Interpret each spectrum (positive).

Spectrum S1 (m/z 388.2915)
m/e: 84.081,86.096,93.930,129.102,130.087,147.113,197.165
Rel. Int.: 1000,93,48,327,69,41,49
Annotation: Ion C18H38N5O4+, likely [M+H]+ of C18H37N5O4; structure open. Retention time: 15.0 min. CE 50.
Ranked candidates for C18H37N5O4 [M+H]+: lysylleucyllysine, CC(C)CC(NC(=O)C(N)CCCCN)C(=O)NC(CCCCN)C(=O)O, p=0.13; leucyllysyllysine, CC(C)CC(N)C(=O)NC(CCCCN)C(=O)NC(CCCCN)C(=O)O, p=0.04; lysylisoleucyllysine, CCC(C)C(NC(=O)C(N)CCCCN)C(=O)NC(CCCCN)C(=O)O, p=0.04; something else, p=0.79
Assigned peaks: m/z 84.081 C5H10N+; m/z 86.096 C5H12N+; m/z 129.102 C6H13N2O+; m/z 130.087 C6H12NO2+; m/z 147.113 C6H15N2O2+; m/z 197.165 C11H21N2O+

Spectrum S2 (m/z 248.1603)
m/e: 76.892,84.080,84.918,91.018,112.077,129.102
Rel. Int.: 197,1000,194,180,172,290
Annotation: Ion C10H22N3O4+, likely [M+H]+ of C10H21N3O4; structure open. Likely class: Carboxylic acids and derivatives. A better scan would help confirm this. Retention time: 15.0 min. CE 50.
Ranked candidates for C10H21N3O4 [M+H]+: Thr-Lys, CC(O)C(N)C(=O)NC(CCCCN)C(=O)O, p=0.13; something else, p=0.87
Assigned peaks: m/z 84.080 C5H10N+; m/z 129.102 C6H13N2O+

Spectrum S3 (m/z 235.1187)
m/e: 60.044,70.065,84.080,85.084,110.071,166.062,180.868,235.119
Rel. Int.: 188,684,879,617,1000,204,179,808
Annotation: Likely Cyclo(his-pro), O=C1C(Cc2cnc[nH]2)N=C(O)C2CCCN12 (C11H14N4O2, [M+H]+). Likely class: Carboxylic acids and derivatives. The spectrum may be mixed. Retention time: 15.0 min. CE 50.
Ranked candidates for C11H14N4O2 [M+H]+: Cyclo(his-pro), O=C1C(Cc2cnc[nH]2)N=C(O)C2CCCN12, p=0.87; something else, p=0.13
Assigned peaks: m/z 60.044 C2H6NO+; m/z 70.065 C4H8N+ pyrrolinium (proline/pyrrolidine immonium); m/z 84.080 C5H10N+; m/z 110.071 C5H8N3+ histidine immonium; m/z 235.119 C11H15N4O2+ (precursor)

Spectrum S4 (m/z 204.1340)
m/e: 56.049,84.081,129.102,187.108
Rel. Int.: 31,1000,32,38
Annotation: [M+H]+ of C8H17N3O3; a weak lead is lysylglycine, NCCCCC(N)C(=O)NCC(=O)O or something close to it. Likely class: Carboxylic acids and derivatives. Retention time: 15.0 min. CE 50.
Ranked candidates for C8H17N3O3 [M+H]+: lysylglycine, NCCCCC(N)C(=O)NCC(=O)O, p=0.67; something else, p=0.33
Assigned peaks: m/z 84.081 C5H10N+

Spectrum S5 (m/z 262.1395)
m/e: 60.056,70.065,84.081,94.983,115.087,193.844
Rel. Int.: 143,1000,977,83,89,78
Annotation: By mass alone: 115.087 C5H11N2O+, 84.081 C5H10N+, 70.065 C4H8N+. The spectrum may be mixed. Retention time: 15.0 min. CE 50.

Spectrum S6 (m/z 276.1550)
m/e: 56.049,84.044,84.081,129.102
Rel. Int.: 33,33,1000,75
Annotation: [M+H]+ of C11H21N3O5; a weak lead is lysylglutamic acid, NCCCCC(N)C(=O)NC(CCC(=O)O)C(=O)O or something close to it. Likely class: Carboxylic acids and derivatives. Retention time: 15.1 min. CE 50.
Ranked candidates for C11H21N3O5 [M+H]+: lysylglutamic acid, NCCCCC(N)C(=O)NC(CCC(=O)O)C(=O)O, p=0.54; gamma-Glutamyllysine, NCCCCC(NC(=O)CCC(N)C(=O)O)C(=O)O, p=0.03; something else, p=0.43
Assigned peaks: m/z 84.081 C5H10N+; m/z 129.102 C6H13N2O+

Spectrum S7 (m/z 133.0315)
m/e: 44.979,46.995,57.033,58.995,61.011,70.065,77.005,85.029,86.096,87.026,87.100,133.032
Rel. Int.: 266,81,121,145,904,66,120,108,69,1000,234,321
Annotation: Ion C5H9O2S+, likely [M+H]+ of C5H8O2S; structure open. The spectrum may be mixed. Retention time: 15.1 min. CE 50.
Ranked candidates for C5H8O2S [M+H]+: 3-methylsulfanyloxolan-2-one, CSC1CCOC1=O, p=0.19; something else, p=0.81
Assigned peaks: m/z 44.979 CHS+; m/z 46.995 CH3S+; m/z 57.033 C3H5O+; m/z 58.995 C2H3S+; m/z 61.011 C2H5S+; m/z 77.005 C2H5OS+; m/z 85.029 C4H5O2+; m/z 87.026 C4H7S+; m/z 133.032 C5H9O2S+ (precursor)

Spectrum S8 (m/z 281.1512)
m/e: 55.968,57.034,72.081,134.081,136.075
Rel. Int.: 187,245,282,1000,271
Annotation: By mass alone: 134.081 C5H12NO3+, 72.081 C4H10N+, 57.034 C3H5O+. Retention time: 15.1 min. CE 50.

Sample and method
Species: Escherichia coli
MS platform: Thermo Orbitrap Exploris 240
This injection: strain: clinical isolate; material: culture supernatant; time: 0 h; dose: 4x MIC
Study: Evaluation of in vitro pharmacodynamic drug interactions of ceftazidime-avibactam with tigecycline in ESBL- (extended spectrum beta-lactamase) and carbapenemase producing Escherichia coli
